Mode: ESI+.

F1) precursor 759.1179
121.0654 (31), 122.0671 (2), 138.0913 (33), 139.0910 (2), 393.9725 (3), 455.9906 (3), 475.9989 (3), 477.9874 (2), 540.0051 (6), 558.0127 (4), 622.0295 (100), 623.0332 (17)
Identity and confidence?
Small ions: 138.0913 C8H12NO+, 121.0654 C8H9O+. No formula scored well. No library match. tR 32 s.

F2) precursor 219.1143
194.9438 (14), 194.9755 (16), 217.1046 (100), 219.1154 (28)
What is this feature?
Tentative composition C12H15N2O2+. This scan alone may not settle the call. tR 78 s.

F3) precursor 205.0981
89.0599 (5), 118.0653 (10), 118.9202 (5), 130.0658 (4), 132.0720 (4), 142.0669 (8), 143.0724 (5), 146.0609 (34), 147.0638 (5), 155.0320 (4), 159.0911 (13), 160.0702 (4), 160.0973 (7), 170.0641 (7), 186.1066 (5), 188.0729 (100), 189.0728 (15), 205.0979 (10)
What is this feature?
Composition C11H13N2O2+; not identified further. This scan alone may not settle the call. tR 106 s.

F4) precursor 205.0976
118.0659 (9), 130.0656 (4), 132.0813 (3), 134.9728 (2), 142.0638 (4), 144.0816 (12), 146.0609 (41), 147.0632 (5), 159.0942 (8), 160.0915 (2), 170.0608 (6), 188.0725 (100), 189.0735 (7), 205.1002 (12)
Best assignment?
Composition C11H13N2O2+; not identified further. This scan alone may not settle the call. tR 108 s.

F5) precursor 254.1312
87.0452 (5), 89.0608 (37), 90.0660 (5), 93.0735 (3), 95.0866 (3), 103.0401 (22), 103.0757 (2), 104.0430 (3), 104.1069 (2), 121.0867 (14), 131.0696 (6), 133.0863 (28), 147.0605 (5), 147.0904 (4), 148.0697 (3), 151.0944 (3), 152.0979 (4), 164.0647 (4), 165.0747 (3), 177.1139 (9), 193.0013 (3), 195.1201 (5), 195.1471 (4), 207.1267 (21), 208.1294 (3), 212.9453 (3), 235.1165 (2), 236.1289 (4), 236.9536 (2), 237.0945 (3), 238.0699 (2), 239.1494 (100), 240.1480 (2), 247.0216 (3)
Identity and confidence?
No formula scored well. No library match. tR 121 s.

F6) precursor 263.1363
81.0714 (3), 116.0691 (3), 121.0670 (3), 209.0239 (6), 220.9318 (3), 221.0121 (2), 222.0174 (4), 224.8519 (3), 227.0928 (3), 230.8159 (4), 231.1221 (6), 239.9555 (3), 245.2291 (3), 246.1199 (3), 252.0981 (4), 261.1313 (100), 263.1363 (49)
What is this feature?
Tentative composition C12H20N2NaO3+. This ion alone may not settle the call. tR 121 s.

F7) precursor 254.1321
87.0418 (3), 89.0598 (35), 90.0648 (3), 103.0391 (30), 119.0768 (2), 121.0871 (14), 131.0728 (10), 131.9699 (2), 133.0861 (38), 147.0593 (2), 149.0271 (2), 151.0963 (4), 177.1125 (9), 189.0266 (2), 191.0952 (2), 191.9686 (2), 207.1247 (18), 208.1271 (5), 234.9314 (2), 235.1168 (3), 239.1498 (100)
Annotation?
No formula scored well. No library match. tR 122 s.

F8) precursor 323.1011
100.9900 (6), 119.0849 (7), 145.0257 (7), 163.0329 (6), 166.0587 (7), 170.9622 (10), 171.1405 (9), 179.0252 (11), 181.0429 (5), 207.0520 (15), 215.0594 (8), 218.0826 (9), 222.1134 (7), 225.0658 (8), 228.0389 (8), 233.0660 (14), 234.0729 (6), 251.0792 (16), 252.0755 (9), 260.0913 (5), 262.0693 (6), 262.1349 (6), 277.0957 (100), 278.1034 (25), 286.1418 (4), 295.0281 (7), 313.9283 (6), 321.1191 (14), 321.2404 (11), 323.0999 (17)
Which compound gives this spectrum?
Ion C18H15N2O4+, likely [M+H]+ of C18H14N2O4; structure open. This scan alone may not settle the call. (p = 0.71). tR 122 s.
Peak assignments: 207.0520: C10H9NO4+• | 225.0658: C13H9N2O2+ (C5H6O2 lost) | 277.0957: C17H13N2O2+ (CH2O2 lost) | 278.1034: C17H14N2O2+• | 323.0999: C18H15N2O4+ (precursor)

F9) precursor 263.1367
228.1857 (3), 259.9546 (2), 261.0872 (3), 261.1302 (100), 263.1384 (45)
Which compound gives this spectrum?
Tentative composition C12H20N2NaO3+. This ion alone may not settle the call. tR 123 s.

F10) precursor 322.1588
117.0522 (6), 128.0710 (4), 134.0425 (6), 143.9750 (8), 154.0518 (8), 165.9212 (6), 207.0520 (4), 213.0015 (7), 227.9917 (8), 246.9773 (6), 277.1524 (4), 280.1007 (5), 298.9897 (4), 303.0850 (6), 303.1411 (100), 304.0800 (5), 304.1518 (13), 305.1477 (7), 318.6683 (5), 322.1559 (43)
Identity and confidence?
Tentative formulas, best first: C12H24N3O7+ (39% of fragment height). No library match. tR 128 s.

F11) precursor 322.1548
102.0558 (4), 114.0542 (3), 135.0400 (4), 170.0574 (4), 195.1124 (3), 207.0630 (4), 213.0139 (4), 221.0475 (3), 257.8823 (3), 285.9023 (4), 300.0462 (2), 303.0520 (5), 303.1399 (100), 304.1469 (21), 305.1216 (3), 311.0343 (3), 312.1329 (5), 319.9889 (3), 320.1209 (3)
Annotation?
Tentative composition C19H20N3O2+. This scan alone may not settle the call. tR 129 s.

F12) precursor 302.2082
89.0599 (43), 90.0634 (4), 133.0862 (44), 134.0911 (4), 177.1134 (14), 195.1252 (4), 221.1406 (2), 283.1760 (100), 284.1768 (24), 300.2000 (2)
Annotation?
Tentative composition C14H28N3O4+. This scan alone may not settle the call. Much of the strong signal is not assigned to this ion. tR 136 s.

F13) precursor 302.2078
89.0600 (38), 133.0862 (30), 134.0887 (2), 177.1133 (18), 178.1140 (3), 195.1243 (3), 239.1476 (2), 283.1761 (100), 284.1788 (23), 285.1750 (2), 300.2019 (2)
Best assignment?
Probably not a sample metabolite as such: magnesium adduct ion, MgC16H31O2Na+. (p = 0.53). tR 137 s.

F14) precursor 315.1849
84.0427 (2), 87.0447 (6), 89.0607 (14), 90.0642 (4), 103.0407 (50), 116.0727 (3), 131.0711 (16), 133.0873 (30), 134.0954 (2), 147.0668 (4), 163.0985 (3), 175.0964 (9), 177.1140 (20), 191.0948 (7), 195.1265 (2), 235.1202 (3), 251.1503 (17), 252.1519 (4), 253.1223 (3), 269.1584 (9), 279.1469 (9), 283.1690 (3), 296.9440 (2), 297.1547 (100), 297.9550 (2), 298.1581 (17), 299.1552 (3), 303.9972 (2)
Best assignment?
Probably not a sample metabolite as such: magnesium adduct ion, MgC15H31O3S+. (p = 0.50). tR 137 s.

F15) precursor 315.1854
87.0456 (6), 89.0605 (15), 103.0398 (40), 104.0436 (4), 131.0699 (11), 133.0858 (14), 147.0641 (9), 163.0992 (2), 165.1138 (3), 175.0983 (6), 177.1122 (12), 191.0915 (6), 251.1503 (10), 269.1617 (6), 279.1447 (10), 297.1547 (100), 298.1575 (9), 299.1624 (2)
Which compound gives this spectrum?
Probably not a sample metabolite as such: magnesium adduct ion, MgC15H31O3S+. (p = 0.50). tR 138 s.

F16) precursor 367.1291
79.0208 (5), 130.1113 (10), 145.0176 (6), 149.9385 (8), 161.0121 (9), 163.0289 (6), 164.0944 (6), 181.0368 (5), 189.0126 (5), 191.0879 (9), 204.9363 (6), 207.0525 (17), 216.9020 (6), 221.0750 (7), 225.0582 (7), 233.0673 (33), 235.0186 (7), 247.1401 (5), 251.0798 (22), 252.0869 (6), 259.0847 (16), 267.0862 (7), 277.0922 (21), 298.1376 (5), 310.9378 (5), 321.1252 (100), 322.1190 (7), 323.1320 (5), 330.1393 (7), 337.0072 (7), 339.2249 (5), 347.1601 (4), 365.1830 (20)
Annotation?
Tentative composition C20H19N2O5+. This scan alone may not settle the call. tR 138 s.

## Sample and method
Sample origin: Homo sapiens
Acquired on: maXis impact HD
Study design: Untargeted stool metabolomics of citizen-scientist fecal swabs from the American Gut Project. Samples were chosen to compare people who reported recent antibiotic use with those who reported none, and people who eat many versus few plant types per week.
Material: stool (fecal swab)
Extract: 90% ethanol-water
Method: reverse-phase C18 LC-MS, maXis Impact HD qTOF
Title: American Gut Phase 1 - Metabolomics
